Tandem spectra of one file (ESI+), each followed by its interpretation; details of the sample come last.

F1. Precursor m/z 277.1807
(137.0611 999) <C8H9O2+> / (109.0655 112) <C7H9O+> / (138.0624 103) / (123.0788 91) / (151.0782 90) / (95.0858 79) <C7H11+> / (81.0730 72) / (105.0697 70) <C8H9+> / (133.1007 59) / (139.0050 58) / (149.0947 58) / (142.0487 56) / (93.0672 54) / (147.0807 52) <C10H11O+> / (129.0719 50) / (84.9599 49) / (145.0980 48) / (97.0652 48) <C6H9O+> / (131.0875 48) / (79.0552 47) <C6H7+> / (107.1106 47) / (121.1021 45) <C9H13+>
Annotation: Best ion formula, uncertain: C17H25O3+. Another ion of the same compound would help confirm this. Retention time: 6.0 min.

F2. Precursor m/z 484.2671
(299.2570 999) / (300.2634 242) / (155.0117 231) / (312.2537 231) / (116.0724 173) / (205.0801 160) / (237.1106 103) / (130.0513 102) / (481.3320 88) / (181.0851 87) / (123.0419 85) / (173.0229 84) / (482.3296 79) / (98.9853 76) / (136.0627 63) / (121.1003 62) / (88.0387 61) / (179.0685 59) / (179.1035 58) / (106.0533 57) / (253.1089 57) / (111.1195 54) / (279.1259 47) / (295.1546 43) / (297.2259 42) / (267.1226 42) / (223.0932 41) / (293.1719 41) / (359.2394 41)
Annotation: Best ion formula, uncertain: C21H43NO9P+. A better scan would help confirm this. Retention time: 6.0 min.

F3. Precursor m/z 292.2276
(246.2222 999) <C17H28N+ loss of CH2O2> / (274.2170 299) <C18H28NO+ loss of H2O> / (292.2273 150) <precursor> / (247.2267 67) / (133.0935 59) / (135.0835 49) / (146.0998 46) / (143.0863 43) <C11H11+> / (237.1103 40)
Annotation: Ion C18H30NO2+, likely [M+H]+ of C18H29NO2; structure open. A better scan would help confirm this. Retention time: 5.0 min.

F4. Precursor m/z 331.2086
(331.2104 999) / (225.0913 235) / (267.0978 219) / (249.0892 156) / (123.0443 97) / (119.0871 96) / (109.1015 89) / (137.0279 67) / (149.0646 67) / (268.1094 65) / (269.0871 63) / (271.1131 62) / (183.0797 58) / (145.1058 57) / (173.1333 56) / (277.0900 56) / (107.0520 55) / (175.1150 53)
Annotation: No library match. No confident formula. Fragments with one fitting formula: 173.1333 C13H17+, 119.0871 C9H11+, 109.1015 C8H13+. Retention time: 3.9 min.

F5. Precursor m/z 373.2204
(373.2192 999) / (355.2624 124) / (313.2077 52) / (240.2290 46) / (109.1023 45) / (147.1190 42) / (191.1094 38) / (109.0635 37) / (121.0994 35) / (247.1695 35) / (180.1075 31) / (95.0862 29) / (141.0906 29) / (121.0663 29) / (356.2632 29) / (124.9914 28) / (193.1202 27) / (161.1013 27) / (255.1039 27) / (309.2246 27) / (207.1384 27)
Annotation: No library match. No confident formula. Fragments with one fitting formula: 121.0663 C8H9O+, 109.1023 C8H13+, 95.0862 C7H11+. Retention time: 4.6 min.

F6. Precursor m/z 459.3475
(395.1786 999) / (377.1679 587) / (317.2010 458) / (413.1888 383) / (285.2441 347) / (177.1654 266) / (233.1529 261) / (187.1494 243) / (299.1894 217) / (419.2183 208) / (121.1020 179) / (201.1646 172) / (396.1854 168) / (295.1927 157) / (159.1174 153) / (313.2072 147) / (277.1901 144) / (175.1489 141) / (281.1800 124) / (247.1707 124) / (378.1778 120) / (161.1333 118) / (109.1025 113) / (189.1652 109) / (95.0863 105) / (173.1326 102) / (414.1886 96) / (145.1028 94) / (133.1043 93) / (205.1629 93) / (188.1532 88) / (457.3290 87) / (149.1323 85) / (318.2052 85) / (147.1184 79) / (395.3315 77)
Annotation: Ion C29H47O4+, likely [M+H]+ of C29H46O4; structure open. Some main peaks are unassigned, so the spectrum may be mixed. Retention time: 6.1 min.

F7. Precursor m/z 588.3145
(285.2426 999) <C17H33O3+> / (188.0926 462) <C8H14NO4+> / (286.2448 232) / (504.2783 220) <C24H43NO8P+ loss of CH8O4> / (486.2607 119) / (220.0368 84) <C7H11NO5P+> / (140.0712 80) <C7H10NO2+> / (122.0616 68) <C7H8NO+> / (206.1013 65) / (170.0821 63) <C8H12NO3+> / (563.3325 62) / (137.0584 61) / (555.2676 60) / (315.1405 51) <C22H19O2+> / (390.2217 47) / (237.1111 46) / (311.1424 46) <C16H24O4P+> / (195.1018 45) <C11H15O3+> / (329.1611 44) / (211.0971 44) <C11H15O4+> / (181.0848 43) / (505.2793 42) / (229.1391 41) / (294.0858 40) / (562.3085 40)
Annotation: Best ion formula, uncertain: C25H51NO12P+. Retention time: 5.7 min.

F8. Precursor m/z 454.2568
(282.2435 999) <C17H32NO2+> / (155.0118 731) <C3H8O5P+> / (236.2381 412) <C16H30N+> / (98.9856 278) <H4O4P+> / (238.2534 139) <C16H32N+> / (283.2395 137) / (123.0433 115) / (88.0412 105) / (295.1551 97) / (300.2567 87) <C17H34NO3+> / (133.1025 81) <C10H13+> / (237.1075 75) / (285.2475 74) / (415.2807 71) / (193.0853 68) / (323.1461 68) / (255.2127 66) <C19H27+> / (149.1339 64) <C11H17+> / (131.0862 60) <C10H11+> / (251.1256 59) / (121.1026 57) <C9H13+> / (109.0684 54) / (147.1173 52) <C11H15+> / (97.0637 51) / (227.1803 50) <C17H23+> / (265.1076 50) / (135.1154 49) / (186.0166 49) <C3H9NO6P+> / (237.2349 49) / (435.3568 48) / (179.0656 47) / (163.0755 47) <C10H11O2+> / (267.1226 47) / (381.1908 47) / (159.1138 46) / (139.0091 45)
Annotation: Tentatively the lipid LPS O-14:1 (C20H40NO8P, [M+H]+). Retention time: 5.9 min.

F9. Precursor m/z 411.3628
(203.1786 999) / (121.1014 877) <C9H13+> / (147.1172 848) <C11H15+> / (135.1181 843) <C10H15+> / (109.1020 757) <C8H13+> / (133.1019 755) <C10H13+> / (175.1481 727) <C13H19+> / (189.1641 714) <C14H21+> / (149.1335 701) <C11H17+> / (161.1327 696) <C12H17+> / (107.0873 672) / (95.0856 655) <C7H11+> / (191.1797 569) <C14H23+> / (119.0866 551) <C9H11+> / (163.1493 534) <C12H19+> / (123.1172 515) <C9H15+> / (177.1642 476) <C13H21+> / (217.1956 453) <C16H25+> / (393.3544 410) <C29H45+ loss of H2O> / (201.1660 399) <C15H21+> / (411.3619 397) <precursor> / (243.2127 386) <C18H27+> / (215.1815 361) <C16H23+> / (105.0704 354) <C8H9+> / (229.1945 337) / (159.1174 312) <C12H15+> / (187.1479 306) <C14H19+> / (257.2252 236) / (145.1015 228) <C11H13+> / (283.2419 220) <C21H31+> / (173.1346 213) <C13H17+> / (179.0692 191) / (81.0721 183) / (209.0800 175) / (237.1115 174) / (123.0410 169)
Annotation: Ion C29H47O+, likely [M+H]+ of C29H46O; structure open. Retention time: 8.0 min.
Candidates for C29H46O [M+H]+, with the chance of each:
  CC1(C)CCC2CCC3(C)C(=CCC4C5(C)CCC(=O)C(C)(C)C5CCC43C)C2C1: 29%
  CC1CCC2(C)CCC3(C)C(=CCC4C5(C)CCC(=O)C(C)C5CCC43C)C2C1C: 3%
  other: 68%

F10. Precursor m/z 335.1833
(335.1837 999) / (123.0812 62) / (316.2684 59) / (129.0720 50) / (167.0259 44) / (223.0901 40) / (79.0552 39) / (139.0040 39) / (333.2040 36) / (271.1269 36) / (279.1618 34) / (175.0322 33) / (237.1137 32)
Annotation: Best ion formula, uncertain: C17H28NaO5+. A better scan would help confirm this. Retention time: 5.3 min.

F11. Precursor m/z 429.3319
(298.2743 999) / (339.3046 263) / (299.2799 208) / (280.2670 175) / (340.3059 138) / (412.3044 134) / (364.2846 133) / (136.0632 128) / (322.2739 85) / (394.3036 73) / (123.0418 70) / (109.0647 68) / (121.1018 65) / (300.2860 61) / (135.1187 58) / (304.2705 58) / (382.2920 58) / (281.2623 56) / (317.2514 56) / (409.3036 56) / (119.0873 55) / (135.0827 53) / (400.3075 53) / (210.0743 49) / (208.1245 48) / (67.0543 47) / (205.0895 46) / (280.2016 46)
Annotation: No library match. Formula candidates: C23H45N2O5+ (65% of fragment height). Assuming C23H45N2O5+: assigned ions: 400.3075 C22H42NO5+, 364.2846 C22H38NO3+, 339.3046 C20H39N2O2+, 322.2739 C20H36NO2+, 317.2514 C21H33O2+, 298.2743 C18H36NO2+, 281.2623 C17H33N2O+, 280.2670 C18H34NO+, 135.1187 C10H15+, 121.1018 C9H13+, 119.0873 C9H11+, 109.0647 C7H9O+, 67.0543 C5H7+. Retention time: 5.2 min.

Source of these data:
Sample origin: Ceratotherium simum simum
Acquired on: maXis
Study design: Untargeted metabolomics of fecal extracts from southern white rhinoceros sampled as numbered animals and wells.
Run details: extract: methanol; material: feces; method: C18 RP-UHPLC, positive mode, Bruker maXis Impact
Title: SD Zoo - TheWilds - Maxis
Repository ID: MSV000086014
